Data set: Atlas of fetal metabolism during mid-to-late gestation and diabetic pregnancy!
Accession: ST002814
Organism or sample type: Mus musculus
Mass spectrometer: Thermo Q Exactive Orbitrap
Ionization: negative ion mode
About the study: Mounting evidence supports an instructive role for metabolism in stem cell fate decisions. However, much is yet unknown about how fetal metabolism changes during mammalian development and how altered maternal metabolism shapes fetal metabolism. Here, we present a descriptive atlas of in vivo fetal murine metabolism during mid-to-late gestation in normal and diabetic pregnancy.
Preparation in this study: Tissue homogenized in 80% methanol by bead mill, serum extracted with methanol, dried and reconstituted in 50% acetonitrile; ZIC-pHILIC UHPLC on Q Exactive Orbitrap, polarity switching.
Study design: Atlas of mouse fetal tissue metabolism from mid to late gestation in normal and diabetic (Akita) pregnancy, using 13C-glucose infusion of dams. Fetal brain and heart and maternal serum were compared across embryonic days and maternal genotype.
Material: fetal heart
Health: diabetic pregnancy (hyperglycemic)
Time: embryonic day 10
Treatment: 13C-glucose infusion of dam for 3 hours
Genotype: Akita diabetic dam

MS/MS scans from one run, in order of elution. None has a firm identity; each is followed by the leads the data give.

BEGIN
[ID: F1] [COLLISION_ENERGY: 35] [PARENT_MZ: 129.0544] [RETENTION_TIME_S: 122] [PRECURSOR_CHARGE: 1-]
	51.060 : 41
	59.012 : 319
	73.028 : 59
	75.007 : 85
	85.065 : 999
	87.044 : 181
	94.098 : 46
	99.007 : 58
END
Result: Losses from the precursor: CO2 to 85.065. The spectrum may be mixed.

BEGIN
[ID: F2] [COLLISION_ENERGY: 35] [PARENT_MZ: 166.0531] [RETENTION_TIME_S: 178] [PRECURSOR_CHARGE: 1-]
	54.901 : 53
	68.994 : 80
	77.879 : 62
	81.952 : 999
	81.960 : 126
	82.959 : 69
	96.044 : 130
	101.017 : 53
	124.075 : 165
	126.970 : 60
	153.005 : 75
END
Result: Likely inorganic or metal-containing ion.

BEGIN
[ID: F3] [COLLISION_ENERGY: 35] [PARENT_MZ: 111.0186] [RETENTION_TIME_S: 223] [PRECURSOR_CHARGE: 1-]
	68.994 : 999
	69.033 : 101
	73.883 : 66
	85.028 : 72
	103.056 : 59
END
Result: Likely inorganic or metal-containing ion. A better scan would help confirm this. The spectrum may be mixed.

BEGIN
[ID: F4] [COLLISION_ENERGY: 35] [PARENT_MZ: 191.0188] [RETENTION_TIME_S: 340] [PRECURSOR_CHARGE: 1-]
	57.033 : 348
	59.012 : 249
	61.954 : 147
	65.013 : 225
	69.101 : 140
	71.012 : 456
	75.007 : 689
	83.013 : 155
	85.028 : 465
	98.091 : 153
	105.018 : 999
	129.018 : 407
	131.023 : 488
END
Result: Best ion formula, uncertain: C6H7O7-. A better scan would help confirm this.

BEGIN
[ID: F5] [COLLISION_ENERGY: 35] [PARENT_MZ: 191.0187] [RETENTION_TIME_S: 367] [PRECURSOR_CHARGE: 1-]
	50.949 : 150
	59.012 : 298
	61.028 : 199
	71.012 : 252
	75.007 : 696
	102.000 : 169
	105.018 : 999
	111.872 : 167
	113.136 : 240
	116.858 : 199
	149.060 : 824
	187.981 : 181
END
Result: Best ion formula, uncertain: C6H7O7-. A better scan would help confirm this. Much of the strong signal is not assigned to this ion.

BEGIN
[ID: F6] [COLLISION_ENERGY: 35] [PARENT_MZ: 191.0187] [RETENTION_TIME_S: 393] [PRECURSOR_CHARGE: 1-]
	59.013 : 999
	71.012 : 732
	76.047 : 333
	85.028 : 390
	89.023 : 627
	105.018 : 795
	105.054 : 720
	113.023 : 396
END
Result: Ion formula C6H7O7-; adduct and structure open. A better scan would help confirm this.

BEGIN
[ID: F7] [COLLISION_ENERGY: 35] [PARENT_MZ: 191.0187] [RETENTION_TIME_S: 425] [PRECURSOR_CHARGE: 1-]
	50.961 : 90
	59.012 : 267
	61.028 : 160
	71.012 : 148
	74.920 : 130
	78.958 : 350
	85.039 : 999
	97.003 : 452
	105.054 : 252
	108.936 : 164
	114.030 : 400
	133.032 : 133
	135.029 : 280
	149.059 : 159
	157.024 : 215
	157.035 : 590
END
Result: Ion formula C6H7O7-; adduct and structure open. A better scan would help confirm this. Much of the strong signal is not assigned to this ion.

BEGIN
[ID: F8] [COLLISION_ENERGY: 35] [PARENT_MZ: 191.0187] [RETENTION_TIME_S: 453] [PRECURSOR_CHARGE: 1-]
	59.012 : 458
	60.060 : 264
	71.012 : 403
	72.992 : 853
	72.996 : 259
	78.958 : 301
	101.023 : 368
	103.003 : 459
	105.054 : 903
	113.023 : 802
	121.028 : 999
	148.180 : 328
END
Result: Ion formula C6H7O7-; adduct and structure open. A better scan would help confirm this. Much of the strong signal is not assigned to this ion.
